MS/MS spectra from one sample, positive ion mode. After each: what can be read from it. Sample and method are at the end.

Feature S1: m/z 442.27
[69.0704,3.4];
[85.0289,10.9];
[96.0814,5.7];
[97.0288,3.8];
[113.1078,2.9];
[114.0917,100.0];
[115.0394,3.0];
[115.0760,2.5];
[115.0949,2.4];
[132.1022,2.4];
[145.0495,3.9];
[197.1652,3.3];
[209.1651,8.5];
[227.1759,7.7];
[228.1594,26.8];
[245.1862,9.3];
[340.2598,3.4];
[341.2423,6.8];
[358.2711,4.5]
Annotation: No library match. No confident formula. Fragments with one fitting formula: 114.0917 C6H12NO+, 96.0814 C6H10N+, 85.0289 C4H5O2+. tR 163 s.

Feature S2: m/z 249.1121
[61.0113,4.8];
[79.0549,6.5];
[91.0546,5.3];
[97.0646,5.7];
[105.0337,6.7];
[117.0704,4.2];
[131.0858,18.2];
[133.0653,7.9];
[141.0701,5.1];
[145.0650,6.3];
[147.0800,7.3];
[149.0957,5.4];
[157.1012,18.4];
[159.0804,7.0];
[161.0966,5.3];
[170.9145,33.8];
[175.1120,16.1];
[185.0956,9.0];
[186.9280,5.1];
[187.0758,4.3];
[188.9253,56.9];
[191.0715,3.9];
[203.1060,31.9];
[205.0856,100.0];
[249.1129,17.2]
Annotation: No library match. No confident formula. Fragments with one fitting formula: 159.0804 C11H11O+, 157.1012 C12H13+, 141.0701 C11H9+, 131.0858 C10H11+, 97.0646 C6H9O+, 91.0546 C7H7+, 79.0549 C6H7+. tR 89 s.

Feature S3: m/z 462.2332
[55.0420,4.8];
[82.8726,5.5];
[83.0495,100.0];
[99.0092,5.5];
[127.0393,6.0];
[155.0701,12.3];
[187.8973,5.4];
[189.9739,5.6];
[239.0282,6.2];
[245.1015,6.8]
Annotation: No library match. No confident formula. Fragments with one fitting formula: 127.0393 C6H7O3+, 83.0495 C5H7O+. tR 94 s.

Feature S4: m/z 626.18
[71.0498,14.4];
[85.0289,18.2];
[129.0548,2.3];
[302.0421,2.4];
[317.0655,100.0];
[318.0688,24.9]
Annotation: Composition C28H33O16+; not identified further. The selected precursor is its M+1 isotope peak. Confidence 0.96. tR 125 s.

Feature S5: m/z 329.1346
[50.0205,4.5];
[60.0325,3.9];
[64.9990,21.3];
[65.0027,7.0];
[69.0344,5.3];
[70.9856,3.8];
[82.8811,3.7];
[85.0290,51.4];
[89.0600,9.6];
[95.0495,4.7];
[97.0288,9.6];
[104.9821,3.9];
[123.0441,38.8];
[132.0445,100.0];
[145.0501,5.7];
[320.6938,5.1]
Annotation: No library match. No confident formula. Fragments with one fitting formula: 145.0501 C6H9O4+, 123.0441 C7H7O2+, 97.0288 C5H5O2+, 89.0600 C4H9O2+, 85.0290 C4H5O2+. tR 67 s.

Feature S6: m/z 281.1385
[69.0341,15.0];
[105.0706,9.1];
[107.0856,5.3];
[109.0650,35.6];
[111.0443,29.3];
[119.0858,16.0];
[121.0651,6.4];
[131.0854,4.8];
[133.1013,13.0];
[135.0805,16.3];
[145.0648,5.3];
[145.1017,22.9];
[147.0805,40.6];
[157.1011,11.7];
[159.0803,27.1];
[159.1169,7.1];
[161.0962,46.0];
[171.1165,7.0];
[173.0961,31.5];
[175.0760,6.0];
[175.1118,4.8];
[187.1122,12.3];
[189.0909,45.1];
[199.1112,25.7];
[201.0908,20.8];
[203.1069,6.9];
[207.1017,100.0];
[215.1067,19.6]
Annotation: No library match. No confident formula. Fragments with one fitting formula: 173.0961 C12H13O+, 159.1169 C12H15+, 159.0803 C11H11O+, 157.1011 C12H13+, 145.1017 C11H13+, 145.0648 C10H9O+, 135.0805 C9H11O+, 133.1013 C10H13+, 121.0651 C8H9O+, 119.0858 C9H11+, 111.0443 C6H7O2+, 109.0650 C7H9O+, 107.0856 C8H11+, 105.0706 C8H9+, 69.0341 C4H5O+. tR 75 s.

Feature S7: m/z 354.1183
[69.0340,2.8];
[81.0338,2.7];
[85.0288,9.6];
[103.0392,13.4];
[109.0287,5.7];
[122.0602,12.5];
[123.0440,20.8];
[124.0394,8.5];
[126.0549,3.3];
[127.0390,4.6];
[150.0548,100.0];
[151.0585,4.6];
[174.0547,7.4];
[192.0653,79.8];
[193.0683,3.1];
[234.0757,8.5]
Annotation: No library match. No confident formula. Fragments with one fitting formula: 150.0548 C8H8NO2+, 124.0394 C6H6NO2+, 123.0440 C7H7O2+, 122.0602 C7H8NO+, 109.0287 C6H5O2+, 103.0392 C4H7O3+, 85.0288 C4H5O2+. tR 107 s.

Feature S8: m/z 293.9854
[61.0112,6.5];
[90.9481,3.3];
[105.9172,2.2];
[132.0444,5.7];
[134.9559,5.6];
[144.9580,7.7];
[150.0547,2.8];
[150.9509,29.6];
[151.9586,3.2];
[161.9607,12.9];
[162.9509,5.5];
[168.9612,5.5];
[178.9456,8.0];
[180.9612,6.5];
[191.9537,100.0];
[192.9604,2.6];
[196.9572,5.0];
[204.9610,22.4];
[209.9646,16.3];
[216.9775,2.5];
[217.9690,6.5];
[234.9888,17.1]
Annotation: Reads as inorganic or metal-containing ion. Confidence 0.80. tR 68 s.

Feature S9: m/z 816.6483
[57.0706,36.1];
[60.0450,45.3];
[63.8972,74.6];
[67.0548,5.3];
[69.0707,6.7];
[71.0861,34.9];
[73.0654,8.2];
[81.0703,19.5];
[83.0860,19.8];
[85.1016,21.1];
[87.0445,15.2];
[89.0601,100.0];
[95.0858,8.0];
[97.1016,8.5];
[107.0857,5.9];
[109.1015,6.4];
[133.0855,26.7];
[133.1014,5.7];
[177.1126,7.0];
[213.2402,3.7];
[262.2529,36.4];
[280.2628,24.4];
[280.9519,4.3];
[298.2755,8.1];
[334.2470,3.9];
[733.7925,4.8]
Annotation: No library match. No confident formula. Fragments with one fitting formula: 133.1014 C10H13+, 109.1015 C8H13+, 107.0857 C8H11+, 97.1016 C7H13+, 95.0858 C7H11+, 89.0601 C4H9O2+, 87.0445 C4H7O2+, 85.1016 C6H13+, 83.0860 C6H11+, 81.0703 C6H9+, 73.0654 C4H9O+, 71.0861 C5H11+, 67.0548 C5H7+, 60.0450 C2H6NO+. tR 49 s.

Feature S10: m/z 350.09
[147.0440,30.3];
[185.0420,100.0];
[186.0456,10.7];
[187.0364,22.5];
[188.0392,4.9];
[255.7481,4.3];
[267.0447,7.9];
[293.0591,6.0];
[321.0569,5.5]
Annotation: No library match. No confident formula. tR 82 s.

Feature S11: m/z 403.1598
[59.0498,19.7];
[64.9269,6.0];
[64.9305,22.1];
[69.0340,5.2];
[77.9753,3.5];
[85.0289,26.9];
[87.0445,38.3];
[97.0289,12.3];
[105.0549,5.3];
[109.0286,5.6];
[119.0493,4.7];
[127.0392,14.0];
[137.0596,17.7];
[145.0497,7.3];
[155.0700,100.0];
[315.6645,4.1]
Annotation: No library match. No confident formula. Fragments with one fitting formula: 145.0497 C6H9O4+, 127.0392 C6H7O3+, 109.0286 C6H5O2+, 105.0549 C4H9O3+, 97.0289 C5H5O2+, 87.0445 C4H7O2+, 85.0289 C4H5O2+, 69.0340 C4H5O+. tR 84 s.

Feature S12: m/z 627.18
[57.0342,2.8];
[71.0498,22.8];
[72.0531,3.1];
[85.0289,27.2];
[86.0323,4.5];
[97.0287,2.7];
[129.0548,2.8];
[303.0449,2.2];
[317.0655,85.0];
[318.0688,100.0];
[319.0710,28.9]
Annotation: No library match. No confident formula. Fragments with one fitting formula: 85.0289 C4H5O2+, 71.0498 C4H7O+. tR 126 s.

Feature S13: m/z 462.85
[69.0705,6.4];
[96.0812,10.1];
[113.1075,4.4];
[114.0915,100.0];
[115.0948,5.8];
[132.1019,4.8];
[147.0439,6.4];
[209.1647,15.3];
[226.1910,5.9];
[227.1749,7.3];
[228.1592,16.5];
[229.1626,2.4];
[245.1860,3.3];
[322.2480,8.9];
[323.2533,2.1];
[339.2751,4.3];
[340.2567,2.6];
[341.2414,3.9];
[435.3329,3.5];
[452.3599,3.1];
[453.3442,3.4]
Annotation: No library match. No confident formula. Fragments with one fitting formula: 114.0915 C6H12NO+, 96.0812 C6H10N+, 69.0705 C5H9+. tR 133 s.

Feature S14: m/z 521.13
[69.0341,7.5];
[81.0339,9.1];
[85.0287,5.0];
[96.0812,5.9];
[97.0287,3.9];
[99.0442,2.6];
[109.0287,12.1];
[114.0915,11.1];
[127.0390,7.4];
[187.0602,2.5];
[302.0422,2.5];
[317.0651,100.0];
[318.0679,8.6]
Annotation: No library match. No confident formula. Fragments with one fitting formula: 127.0390 C6H7O3+, 114.0915 C6H12NO+, 109.0287 C6H5O2+, 96.0812 C6H10N+, 85.0287 C4H5O2+, 81.0339 C5H5O+, 69.0341 C4H5O+. tR 153 s.

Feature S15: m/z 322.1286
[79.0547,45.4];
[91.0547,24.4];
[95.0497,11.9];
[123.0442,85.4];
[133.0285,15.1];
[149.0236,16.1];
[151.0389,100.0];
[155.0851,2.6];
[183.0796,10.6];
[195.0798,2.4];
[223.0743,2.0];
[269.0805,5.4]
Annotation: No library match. No confident formula. Fragments with one fitting formula: 151.0389 C8H7O3+, 123.0442 C7H7O2+, 95.0497 C6H7O+, 91.0547 C7H7+, 79.0547 C6H7+. tR 74 s.

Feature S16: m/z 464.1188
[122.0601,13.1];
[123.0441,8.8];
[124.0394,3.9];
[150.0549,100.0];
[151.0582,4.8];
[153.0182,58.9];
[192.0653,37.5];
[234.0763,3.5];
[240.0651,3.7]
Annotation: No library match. No confident formula. Fragments with one fitting formula: 150.0549 C8H8NO2+, 123.0441 C7H7O2+, 122.0601 C7H8NO+. tR 100 s.

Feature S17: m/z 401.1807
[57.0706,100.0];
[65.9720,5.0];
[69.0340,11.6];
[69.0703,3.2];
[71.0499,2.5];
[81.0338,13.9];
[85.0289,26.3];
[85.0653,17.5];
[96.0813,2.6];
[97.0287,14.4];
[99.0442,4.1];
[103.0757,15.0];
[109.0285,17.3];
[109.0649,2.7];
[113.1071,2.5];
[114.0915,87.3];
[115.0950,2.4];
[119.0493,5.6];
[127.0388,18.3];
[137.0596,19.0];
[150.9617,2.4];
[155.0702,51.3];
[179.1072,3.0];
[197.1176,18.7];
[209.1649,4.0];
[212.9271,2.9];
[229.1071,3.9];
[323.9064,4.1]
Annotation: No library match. No confident formula. Fragments with one fitting formula: 155.0702 C8H11O3+, 127.0388 C6H7O3+, 114.0915 C6H12NO+, 109.0285 C6H5O2+, 103.0757 C5H11O2+, 97.0287 C5H5O2+, 85.0653 C5H9O+, 85.0289 C4H5O2+, 81.0338 C5H5O+, 69.0340 C4H5O+. tR 148 s.

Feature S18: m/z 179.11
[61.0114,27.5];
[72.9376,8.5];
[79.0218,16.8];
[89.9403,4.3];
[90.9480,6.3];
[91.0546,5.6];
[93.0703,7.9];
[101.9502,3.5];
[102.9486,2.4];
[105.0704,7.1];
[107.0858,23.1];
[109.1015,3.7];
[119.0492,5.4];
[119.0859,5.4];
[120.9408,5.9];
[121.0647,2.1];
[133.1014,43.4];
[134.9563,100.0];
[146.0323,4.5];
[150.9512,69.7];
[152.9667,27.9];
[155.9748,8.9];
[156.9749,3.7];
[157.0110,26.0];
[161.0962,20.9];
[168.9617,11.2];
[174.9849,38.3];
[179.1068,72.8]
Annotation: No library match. No confident formula. tR 138 s.

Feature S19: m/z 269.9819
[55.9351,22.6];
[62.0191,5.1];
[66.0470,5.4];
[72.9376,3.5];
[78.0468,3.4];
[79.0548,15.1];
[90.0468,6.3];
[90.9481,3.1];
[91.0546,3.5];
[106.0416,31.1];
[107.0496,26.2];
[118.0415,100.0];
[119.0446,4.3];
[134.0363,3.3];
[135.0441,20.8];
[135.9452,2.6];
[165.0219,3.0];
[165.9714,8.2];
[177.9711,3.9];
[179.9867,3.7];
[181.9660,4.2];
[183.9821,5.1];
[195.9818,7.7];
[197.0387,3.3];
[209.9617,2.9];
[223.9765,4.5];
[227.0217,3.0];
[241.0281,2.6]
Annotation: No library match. No confident formula. tR 58 s.

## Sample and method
Organism or sample type: Euphorbiaceae
Mass spectrometer: Q-Exactive Plus
Preparation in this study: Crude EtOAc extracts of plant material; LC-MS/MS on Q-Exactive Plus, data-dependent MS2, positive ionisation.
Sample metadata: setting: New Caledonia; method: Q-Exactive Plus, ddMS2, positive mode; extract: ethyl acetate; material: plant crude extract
Dataset: New Caledonian Euphorbiaceae part2
Repository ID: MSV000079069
